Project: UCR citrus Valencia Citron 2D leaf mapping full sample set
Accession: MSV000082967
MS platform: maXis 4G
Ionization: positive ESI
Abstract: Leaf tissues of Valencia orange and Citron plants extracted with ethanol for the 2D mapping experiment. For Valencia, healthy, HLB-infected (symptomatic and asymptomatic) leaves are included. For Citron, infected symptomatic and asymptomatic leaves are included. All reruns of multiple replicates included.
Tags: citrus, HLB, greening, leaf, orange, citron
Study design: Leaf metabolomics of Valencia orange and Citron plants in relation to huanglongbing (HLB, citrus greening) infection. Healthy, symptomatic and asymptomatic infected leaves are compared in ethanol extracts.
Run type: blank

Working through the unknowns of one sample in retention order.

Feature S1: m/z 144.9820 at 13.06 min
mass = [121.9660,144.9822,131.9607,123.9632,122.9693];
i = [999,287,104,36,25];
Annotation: Likely inorganic or metal-containing ion. (p = 0.80)

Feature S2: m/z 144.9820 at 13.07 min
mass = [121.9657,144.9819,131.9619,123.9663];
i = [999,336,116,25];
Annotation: Likely inorganic or metal-containing ion. (p = 0.80)

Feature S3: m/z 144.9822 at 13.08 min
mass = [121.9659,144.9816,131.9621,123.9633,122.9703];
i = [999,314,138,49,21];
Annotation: Likely inorganic or metal-containing ion. (p = 0.80)

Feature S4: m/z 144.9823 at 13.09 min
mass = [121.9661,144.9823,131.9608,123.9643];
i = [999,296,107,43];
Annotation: Likely inorganic or metal-containing ion. (p = 0.80)

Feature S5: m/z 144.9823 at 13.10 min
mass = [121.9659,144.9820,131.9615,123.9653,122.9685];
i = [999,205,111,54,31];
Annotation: Likely inorganic or metal-containing ion. (p = 0.80)

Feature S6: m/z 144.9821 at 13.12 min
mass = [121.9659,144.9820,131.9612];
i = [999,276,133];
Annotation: Likely inorganic or metal-containing ion. (p = 0.80)

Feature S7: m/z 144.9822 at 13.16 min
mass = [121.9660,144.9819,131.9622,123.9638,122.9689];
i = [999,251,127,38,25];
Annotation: Likely inorganic or metal-containing ion. (p = 0.80)

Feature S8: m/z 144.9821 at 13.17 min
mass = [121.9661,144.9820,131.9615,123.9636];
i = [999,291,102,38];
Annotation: Likely inorganic or metal-containing ion. (p = 0.80)

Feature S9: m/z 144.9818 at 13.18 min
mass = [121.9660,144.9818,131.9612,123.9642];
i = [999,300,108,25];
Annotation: Likely inorganic or metal-containing ion. (p = 0.80)

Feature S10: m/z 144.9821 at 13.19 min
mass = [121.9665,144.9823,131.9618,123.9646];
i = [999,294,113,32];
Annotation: Likely inorganic or metal-containing ion. (p = 0.80)

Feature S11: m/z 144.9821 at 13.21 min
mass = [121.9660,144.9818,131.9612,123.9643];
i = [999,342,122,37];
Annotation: Likely inorganic or metal-containing ion. (p = 0.80)

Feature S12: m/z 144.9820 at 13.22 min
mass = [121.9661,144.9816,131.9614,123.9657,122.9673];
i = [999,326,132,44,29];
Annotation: Likely inorganic or metal-containing ion. (p = 0.80)

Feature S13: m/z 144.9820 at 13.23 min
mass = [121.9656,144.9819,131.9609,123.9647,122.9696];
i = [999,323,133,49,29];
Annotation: Likely inorganic or metal-containing ion. (p = 0.80)

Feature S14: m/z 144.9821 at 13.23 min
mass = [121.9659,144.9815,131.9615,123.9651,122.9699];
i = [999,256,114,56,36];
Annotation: Likely inorganic or metal-containing ion. (p = 0.80)

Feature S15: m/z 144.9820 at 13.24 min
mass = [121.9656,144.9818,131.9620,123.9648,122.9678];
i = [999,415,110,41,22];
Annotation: Likely inorganic or metal-containing ion. (p = 0.80)

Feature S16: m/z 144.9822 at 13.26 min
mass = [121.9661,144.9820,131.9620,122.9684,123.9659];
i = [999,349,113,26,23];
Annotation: Likely inorganic or metal-containing ion. (p = 0.80)

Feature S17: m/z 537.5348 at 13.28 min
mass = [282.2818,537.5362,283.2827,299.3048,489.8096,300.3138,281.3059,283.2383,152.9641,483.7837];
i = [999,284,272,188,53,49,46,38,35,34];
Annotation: Composition C34H69N2O2+; not identified further. This scan alone may not settle the call.

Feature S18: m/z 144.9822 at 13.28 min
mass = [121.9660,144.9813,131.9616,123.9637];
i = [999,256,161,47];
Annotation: Likely inorganic or metal-containing ion. (p = 0.80)

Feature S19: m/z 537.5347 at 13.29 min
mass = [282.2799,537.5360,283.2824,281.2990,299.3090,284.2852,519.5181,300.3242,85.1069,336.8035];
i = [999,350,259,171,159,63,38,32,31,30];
ann = ["C18H36NO+","C34H69N2O2+ (precursor)","","","","","","","",""]
Annotation: Tentatively N-[2-(hexadecanoylamino)ethyl]hexadecanamide, CCCCCCCCCCCCCCCC(=O)NCCNC(=O)CCCCCCCCCCCCCCC or a related isomer (C34H68N2O2, [M+H]+). Class: Fatty Acyls. This scan alone may not settle the call. (p = 0.67).
Structure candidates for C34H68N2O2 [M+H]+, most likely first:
  N-[2-(hexadecanoylamino)ethyl]hexadecanamide, CCCCCCCCCCCCCCCC(=O)NCCNC(=O)CCCCCCCCCCCCCCC: 0.67
  not listed: 0.33

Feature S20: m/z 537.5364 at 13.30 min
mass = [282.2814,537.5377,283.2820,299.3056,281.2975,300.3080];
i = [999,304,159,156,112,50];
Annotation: Best ion formula, uncertain: C34H69N2O2+. This scan alone may not settle the call.

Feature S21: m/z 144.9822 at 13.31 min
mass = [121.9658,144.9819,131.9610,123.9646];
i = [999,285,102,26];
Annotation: Likely inorganic or metal-containing ion. (p = 0.80)

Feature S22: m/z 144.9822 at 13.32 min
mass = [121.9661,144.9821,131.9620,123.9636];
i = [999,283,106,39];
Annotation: Likely inorganic or metal-containing ion. (p = 0.80)

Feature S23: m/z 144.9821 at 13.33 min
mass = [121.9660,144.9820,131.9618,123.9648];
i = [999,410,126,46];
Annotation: Likely inorganic or metal-containing ion. (p = 0.80)

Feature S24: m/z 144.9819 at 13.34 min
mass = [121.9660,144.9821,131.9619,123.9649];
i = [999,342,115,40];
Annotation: Likely inorganic or metal-containing ion. (p = 0.80)

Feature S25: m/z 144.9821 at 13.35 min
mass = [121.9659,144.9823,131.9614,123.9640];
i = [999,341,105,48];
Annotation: Likely inorganic or metal-containing ion. (p = 0.80)

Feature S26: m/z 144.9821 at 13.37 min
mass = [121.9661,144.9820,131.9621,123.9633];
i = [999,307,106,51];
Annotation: Likely inorganic or metal-containing ion. (p = 0.80)

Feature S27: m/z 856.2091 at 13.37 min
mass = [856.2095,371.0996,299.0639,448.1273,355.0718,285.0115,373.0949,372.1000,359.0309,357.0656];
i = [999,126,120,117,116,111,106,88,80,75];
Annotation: Best ion formula, uncertain: C42H40NaO18+. What was isolated is the M+1 isotope of that ion. (p = 0.65)

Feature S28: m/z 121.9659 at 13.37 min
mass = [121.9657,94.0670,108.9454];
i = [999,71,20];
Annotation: Likely inorganic or metal-containing ion. This scan alone may not settle the call. (p = 0.69)

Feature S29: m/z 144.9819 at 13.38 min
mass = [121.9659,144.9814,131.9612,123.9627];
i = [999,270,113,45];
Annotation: Likely inorganic or metal-containing ion. (p = 0.80)

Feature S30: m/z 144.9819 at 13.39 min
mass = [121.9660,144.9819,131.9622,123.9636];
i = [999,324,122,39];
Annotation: Likely inorganic or metal-containing ion. (p = 0.80)

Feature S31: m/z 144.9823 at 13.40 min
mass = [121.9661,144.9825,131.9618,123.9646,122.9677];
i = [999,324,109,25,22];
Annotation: Likely inorganic or metal-containing ion. (p = 0.80)

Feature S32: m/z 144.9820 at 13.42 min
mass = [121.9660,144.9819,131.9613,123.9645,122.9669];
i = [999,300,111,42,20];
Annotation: Likely inorganic or metal-containing ion. (p = 0.80)

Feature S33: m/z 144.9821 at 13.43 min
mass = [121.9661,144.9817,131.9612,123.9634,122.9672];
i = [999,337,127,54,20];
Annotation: Likely inorganic or metal-containing ion. (p = 0.80)

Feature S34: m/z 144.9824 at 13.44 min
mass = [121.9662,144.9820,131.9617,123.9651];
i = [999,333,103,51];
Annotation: Likely inorganic or metal-containing ion. (p = 0.80)
